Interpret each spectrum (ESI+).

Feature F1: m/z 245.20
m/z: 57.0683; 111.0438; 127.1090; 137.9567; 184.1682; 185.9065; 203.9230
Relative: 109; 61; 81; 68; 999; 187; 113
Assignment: Reads as inorganic or metal-containing ion. This scan alone may not settle the call. Retention 492 s.

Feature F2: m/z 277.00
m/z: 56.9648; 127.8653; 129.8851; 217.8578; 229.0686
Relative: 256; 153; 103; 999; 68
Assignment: Reads as inorganic or metal-containing ion. This scan alone may not settle the call. Retention 491 s.

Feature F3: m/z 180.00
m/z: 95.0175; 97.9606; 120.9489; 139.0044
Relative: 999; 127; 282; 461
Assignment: Reads as inorganic or metal-containing ion. This scan alone may not settle the call. Retention 491 s.

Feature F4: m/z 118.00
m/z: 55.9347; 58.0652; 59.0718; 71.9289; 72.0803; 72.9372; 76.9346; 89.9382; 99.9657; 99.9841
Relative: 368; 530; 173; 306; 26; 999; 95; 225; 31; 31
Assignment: Reads as inorganic or metal-containing ion. Retention 491 s.

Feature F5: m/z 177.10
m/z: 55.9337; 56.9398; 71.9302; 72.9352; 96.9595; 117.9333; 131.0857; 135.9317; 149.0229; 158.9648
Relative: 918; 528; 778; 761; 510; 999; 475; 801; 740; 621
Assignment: Reads as inorganic or metal-containing ion. This scan alone may not settle the call. Retention 491 s.

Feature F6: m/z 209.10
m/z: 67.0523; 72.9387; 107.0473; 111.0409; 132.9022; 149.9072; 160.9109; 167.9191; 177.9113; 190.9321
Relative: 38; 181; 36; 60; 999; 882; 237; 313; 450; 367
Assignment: Reads as inorganic or metal-containing ion. Retention 492 s.

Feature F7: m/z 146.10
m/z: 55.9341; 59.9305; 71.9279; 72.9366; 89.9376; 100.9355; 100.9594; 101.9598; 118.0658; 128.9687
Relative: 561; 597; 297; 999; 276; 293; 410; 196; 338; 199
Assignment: Reads as inorganic or metal-containing ion. Retention 491 s.

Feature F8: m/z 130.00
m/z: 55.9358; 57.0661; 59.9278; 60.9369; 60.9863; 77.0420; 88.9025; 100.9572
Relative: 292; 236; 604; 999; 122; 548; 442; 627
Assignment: Reads as inorganic or metal-containing ion. Retention 491 s.

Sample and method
Species: Mus musculus
Mass spectrometer: ABI Sciex 5600 TripleTOF
Material: serum
Treatment: PCB126
Genotype: wild type
This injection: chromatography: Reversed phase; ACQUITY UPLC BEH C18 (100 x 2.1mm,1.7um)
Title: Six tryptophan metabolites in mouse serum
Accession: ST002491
